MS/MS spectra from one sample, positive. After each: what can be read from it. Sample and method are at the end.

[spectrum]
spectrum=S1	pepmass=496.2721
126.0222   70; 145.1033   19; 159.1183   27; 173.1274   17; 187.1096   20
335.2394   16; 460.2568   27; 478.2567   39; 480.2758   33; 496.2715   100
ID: Composition C26H42NO6S+; not identified further. tR 229 s.

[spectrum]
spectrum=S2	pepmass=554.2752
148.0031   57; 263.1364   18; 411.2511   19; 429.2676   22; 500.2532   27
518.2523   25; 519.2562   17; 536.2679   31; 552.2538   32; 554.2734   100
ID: Mass differences fit H2O to 536.2679. No formula scored well. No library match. tR 229 s.

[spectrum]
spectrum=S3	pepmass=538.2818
86.1012   10; 147.0765   18; 148.0043   63 <C2H7NNaO3S+>; 413.2645   10; 484.2468   32
485.2458   10; 498.4914   12; 520.2704   45 <C26H43NNaO6S+ (H2O lost)>; 535.3692   10; 538.2808   100 <precursor>
ID: Tentative composition C26H45NNaO7S+. Confidence 0.86. tR 233 s.

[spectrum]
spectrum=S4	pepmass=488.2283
130.0667   13; 159.0909   40; 170.0586   44; 205.1009   8 <C16H13+>; 263.1383   8 <C12H17N5O2+•>
284.1369   10 <C11H18N5O4+>; 302.1516   47; 303.1516   10; 447.2775   11; 488.2281   100 <precursor>
ID: Likely formula C27H29N5O4 ([M+H]+, ion C27H30N5O4+). Confidence 0.82. tR 232 s.
Possible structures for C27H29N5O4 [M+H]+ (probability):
- NC(Cc1c[nH]c2ccccc12)C(=O)N1CCCC1C(=O)NC(Cc1c[nH]c2ccccc12)C(=O)O (0.31)
- NC(Cc1c[nH]c2ccccc12)C(=O)NC(Cc1c[nH]c2ccccc12)C(=O)N1CCCC1C(=O)O (0.13)
- O=C(O)C(Cc1c[nH]c2ccccc12)NC(=O)C(Cc1c[nH]c2ccccc12)NC(=O)C1CCCN1 (0.03)
- other (0.53)

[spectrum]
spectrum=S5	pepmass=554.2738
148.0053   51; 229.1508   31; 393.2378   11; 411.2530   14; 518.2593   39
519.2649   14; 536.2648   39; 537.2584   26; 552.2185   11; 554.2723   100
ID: Mass differences fit H2O to 536.2648. No formula scored well. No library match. tR 227 s.

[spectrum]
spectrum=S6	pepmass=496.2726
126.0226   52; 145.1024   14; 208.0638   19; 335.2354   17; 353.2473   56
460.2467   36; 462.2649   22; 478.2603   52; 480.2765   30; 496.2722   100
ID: Likely formula C26H41NO6S ([M+H]+, ion C26H42NO6S+). tR 228 s.

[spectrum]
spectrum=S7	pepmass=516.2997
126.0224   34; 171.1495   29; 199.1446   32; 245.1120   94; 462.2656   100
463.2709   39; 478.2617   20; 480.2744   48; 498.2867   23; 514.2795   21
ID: Likely formula C26H45NO7S ([M+H]+, ion C26H46NO7S+). tR 225 s.

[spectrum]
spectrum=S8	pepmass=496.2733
126.0218   100 <C2H8NO3S+>; 157.1006   11 <C12H13+>; 171.1133   11; 208.0599   16 <C10H10NO4+>; 227.1421   20
335.2383   32 <C24H31O+ (C2H11NO5S lost)>; 353.2471   30 <C24H33O2+ (C2H9NO4S lost)>; 460.2479   52; 478.2593   51; 496.2714   85 <precursor>
ID: Composition C26H42NO6S+; not identified further. This scan alone may not settle the call. Confidence 0.95. tR 226 s.
Possible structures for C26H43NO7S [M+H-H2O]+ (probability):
- 7-oxo-taurodeoxycholate, CC(CCC(=O)NCCS(=O)(=O)O)C1CCC2C3C(=O)CC4CC(O)CCC4(C)C3CC(O)C12C (0.13)
- other (0.87)

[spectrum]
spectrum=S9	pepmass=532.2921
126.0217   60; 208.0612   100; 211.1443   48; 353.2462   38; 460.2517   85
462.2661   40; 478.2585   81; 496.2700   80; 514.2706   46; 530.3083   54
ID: Tentative composition C26H46NO8S+. tR 223 s.

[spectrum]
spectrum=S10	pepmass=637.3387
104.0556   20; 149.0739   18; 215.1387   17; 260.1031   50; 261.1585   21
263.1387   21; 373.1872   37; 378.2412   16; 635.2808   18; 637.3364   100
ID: No formula scored well. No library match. tR 226 s.

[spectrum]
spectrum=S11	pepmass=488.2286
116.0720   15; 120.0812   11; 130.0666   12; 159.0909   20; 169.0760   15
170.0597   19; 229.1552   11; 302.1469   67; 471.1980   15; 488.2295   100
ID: Likely formula C27H29N5O4 ([M+H]+, ion C27H30N5O4+). tR 230 s.

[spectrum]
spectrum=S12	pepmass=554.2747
148.0050   36 <C2H7NNaO3S+>; 187.1122   14 <C13H15O+>; 229.1539   30; 393.2439   15 <C21H38NaO3S+ (C5H7NO5 lost)>; 518.2547   32
519.2598   15; 536.2664   56 <C26H43NNaO7S+ (H2O lost)>; 537.2628   15; 552.2582   31; 554.2759   100 <precursor>
ID: Likely formula C26H45NO8S ([M+Na]+, ion C26H45NNaO8S+). Confidence 0.73. tR 228 s.

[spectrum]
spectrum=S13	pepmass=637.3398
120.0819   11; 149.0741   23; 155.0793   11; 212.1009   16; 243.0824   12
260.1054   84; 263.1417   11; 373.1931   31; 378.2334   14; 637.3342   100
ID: No formula scored well. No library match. tR 225 s.

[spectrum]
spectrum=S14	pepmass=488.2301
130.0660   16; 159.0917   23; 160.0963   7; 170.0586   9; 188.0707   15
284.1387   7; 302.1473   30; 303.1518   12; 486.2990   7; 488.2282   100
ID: Tentative composition C27H30N5O4+. This scan alone may not settle the call. tR 231 s.

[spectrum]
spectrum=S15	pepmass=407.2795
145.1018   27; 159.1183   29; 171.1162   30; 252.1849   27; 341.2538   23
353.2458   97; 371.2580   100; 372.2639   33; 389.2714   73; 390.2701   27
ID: Likely formula C24H38O5 ([M+H]+, ion C24H39O5+). tR 229 s.

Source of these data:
Organism: Mus musculus
Acquired on: maXis
Study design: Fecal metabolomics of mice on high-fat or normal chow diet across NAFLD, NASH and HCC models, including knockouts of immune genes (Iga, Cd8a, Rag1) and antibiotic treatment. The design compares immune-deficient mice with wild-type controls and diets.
Strain: C57Bl/6
Method: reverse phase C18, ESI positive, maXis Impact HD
Extract: ethanol-water (9:1)
Material: feces
Treatment: high-fat diet
Health: SI, NASH, obese
Antibiotics: none
Time: 11 months
Study: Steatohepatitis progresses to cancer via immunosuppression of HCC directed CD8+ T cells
